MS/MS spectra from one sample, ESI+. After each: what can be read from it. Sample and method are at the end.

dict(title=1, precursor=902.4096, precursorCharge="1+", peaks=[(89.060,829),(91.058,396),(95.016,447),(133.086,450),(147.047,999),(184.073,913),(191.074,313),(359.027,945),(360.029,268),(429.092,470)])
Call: By mass alone: 89.060 C4H9O2+. Possible markers: 89.060 (polyethylene glycol unit). No confident formula. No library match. Retention 5.6 min.

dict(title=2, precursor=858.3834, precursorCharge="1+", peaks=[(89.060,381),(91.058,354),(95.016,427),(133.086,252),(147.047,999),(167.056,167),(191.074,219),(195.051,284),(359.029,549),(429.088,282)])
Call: By mass alone: 89.060 C4H9O2+. Possible markers: 89.060 (polyethylene glycol unit). No confident formula. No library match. Retention 5.6 min.

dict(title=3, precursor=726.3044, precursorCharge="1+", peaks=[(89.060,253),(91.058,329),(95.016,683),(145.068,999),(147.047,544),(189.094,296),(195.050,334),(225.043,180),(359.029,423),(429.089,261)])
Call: By mass alone: 89.060 C4H9O2+. Possible markers: 89.060 (polyethylene glycol unit). No confident formula. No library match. Retention 5.6 min.

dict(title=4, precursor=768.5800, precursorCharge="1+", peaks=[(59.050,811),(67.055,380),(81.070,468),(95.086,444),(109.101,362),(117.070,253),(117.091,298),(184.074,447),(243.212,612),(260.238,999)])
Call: By mass alone: 117.070 C9H9+, 109.101 C8H13+, 95.086 C7H11+, 81.070 C6H9+, 67.055 C5H7+, 59.050 C3H7O+. No confident formula. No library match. Retention 5.9 min.

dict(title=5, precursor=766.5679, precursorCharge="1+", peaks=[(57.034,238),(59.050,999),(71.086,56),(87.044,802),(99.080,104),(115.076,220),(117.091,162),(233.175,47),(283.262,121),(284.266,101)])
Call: By mass alone: 87.044 C4H7O2+, 71.086 C5H11+, 59.050 C3H7O+, 57.034 C3H5O+. No confident formula. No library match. Retention 5.9 min.

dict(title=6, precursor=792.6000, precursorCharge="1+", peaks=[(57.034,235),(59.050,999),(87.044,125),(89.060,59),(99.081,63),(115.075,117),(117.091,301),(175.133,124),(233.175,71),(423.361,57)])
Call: By mass alone: 89.060 C4H9O2+, 87.044 C4H7O2+, 59.050 C3H7O+, 57.034 C3H5O+. No confident formula. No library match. Retention 5.9 min.

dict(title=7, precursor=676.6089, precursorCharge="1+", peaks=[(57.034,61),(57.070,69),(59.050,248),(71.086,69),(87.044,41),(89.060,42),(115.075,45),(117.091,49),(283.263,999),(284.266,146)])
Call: Candidate ion formulas, none certain: C39H82NO7+ (89% of fragment height). If C39H82NO7+: peaks explained: 283.263 C18H35O2+, 117.091 C6H13O2+, 115.075 C6H11O2+, 87.044 C4H7O2+, 71.086 C5H11+, 59.050 C3H7O+, 57.070 C4H9+, 57.034 C3H5O+. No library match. Retention 6.0 min.

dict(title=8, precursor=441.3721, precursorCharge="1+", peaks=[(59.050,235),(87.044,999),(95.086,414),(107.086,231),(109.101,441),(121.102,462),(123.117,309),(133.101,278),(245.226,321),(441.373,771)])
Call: Ion C30H49O2+, likely [M+H]+ of C30H48O2; structure open. Likely class: Prenol lipids. Retention 6.1 min.
Fragment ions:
- 59.050 C3H7O+
- 87.044 C4H7O2+
- 95.086 C7H11+
- 107.086 C8H11+
- 109.101 C8H13+
- 121.102 C9H13+
- 123.117 C9H15+
- 133.101 C10H13+
- 245.226 C18H29+
- 441.373 precursor

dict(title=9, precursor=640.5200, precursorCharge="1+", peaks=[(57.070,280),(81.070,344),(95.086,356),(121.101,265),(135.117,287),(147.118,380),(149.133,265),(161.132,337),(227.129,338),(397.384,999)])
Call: By mass alone: 161.132 C12H17+, 149.133 C11H17+, 147.118 C11H15+, 135.117 C10H15+, 121.101 C9H13+, 95.086 C7H11+, 81.070 C6H9+, 57.070 C4H9+. No confident formula. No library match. Retention 6.1 min.

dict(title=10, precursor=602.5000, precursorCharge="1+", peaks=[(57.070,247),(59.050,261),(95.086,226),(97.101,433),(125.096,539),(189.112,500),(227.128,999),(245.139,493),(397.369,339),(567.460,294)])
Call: Tentative composition C34H68NO7+. Retention 6.1 min.
Fragment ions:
- 57.070 C4H9+
- 59.050 C3H7O+
- 95.086 C7H11+
- 97.101 C7H13+
- 125.096 C8H13O+
- 189.112 C9H17O4+
- 227.128 C12H19O4+
- 245.139 C12H21O5+
- 397.369 C25H49O3+
- 567.460 C34H63O6+

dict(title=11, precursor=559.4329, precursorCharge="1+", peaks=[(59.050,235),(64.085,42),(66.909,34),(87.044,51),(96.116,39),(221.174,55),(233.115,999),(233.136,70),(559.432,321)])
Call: By mass alone: 87.044 C4H7O2+, 59.050 C3H7O+. No confident formula. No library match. Retention 6.4 min.

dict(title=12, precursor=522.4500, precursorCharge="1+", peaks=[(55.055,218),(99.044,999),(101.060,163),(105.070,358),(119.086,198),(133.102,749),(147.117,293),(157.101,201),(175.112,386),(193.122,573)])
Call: Candidate ion formulas, none certain: C32H60NO4+ (91% of fragment height). If C32H60NO4+: fragments: 193.122 C12H17O2+, 175.112 C12H15O+, 157.101 C12H13+, 147.117 C11H15+, 133.102 C10H13+, 119.086 C9H11+, 105.070 C8H9+, 101.060 C5H9O2+, 99.044 C5H7O2+, 55.055 C4H7+. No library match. Retention 6.5 min.

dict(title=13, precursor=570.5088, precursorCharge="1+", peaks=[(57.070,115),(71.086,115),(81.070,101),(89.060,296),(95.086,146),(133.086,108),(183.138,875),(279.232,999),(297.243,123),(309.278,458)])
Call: Ion C34H68NO5+, likely [M+NH4]+ of C34H64O5; structure open. Retention 6.5 min.
Fragment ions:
- 57.070 C4H9+
- 71.086 C5H11+
- 81.070 C6H9+
- 95.086 C7H11+
- 183.138 C11H19O2+
- 279.232 C18H31O2+
- 297.243 C18H33O3+
- 309.278 C20H37O2+

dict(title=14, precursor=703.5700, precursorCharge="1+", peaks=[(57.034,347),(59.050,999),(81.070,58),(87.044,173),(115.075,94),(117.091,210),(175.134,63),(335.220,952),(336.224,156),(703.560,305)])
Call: By mass alone: 87.044 C4H7O2+, 81.070 C6H9+, 59.050 C3H7O+, 57.034 C3H5O+. No confident formula. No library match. Retention 6.7 min.

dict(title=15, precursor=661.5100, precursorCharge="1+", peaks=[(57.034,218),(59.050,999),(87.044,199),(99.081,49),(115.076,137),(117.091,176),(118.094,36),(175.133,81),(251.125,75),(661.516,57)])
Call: By mass alone: 87.044 C4H7O2+, 59.050 C3H7O+, 57.034 C3H5O+. No confident formula. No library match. Retention 6.9 min.

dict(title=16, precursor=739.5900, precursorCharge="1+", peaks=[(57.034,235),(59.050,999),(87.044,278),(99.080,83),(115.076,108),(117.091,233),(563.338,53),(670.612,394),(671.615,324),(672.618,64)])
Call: By mass alone: 87.044 C4H7O2+, 59.050 C3H7O+, 57.034 C3H5O+. No confident formula. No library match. Retention 6.9 min.

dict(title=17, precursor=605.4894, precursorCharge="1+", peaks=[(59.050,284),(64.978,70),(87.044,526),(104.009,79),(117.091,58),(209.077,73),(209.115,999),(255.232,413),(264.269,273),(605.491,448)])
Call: Tentative composition C36H70KO4+. Another ion of the same compound would help confirm this. Retention 7.3 min.

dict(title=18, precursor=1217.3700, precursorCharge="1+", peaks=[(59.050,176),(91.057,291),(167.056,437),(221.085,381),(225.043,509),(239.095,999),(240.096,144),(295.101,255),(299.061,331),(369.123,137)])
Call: Reads as siloxane background ion. Retention 7.4 min.

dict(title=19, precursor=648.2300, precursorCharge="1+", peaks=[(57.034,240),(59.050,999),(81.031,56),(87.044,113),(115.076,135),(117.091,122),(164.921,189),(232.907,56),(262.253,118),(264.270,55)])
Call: By mass alone: 87.044 C4H7O2+, 59.050 C3H7O+, 57.034 C3H5O+. No confident formula. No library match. Retention 7.5 min.

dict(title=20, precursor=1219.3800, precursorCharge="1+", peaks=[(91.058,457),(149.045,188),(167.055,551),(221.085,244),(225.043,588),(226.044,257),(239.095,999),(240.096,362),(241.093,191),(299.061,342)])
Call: Reads as siloxane background ion. Retention 7.6 min.

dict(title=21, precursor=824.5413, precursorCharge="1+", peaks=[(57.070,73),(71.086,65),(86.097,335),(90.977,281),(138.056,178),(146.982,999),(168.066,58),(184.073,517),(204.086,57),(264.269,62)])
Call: By mass alone: 168.066 C8H10NO3+, 138.056 C7H8NO2+, 86.097 C5H12N+, 71.086 C5H11+, 57.070 C4H9+. No confident formula. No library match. Retention 7.7 min.

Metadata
Organism or sample type: Homo sapiens
Acquired on: Q Exactive
Run details: material: feces; method: C18 reverse phase, positive ESI, Q Exactive; extract: ethanol-water (9:1)
Accession: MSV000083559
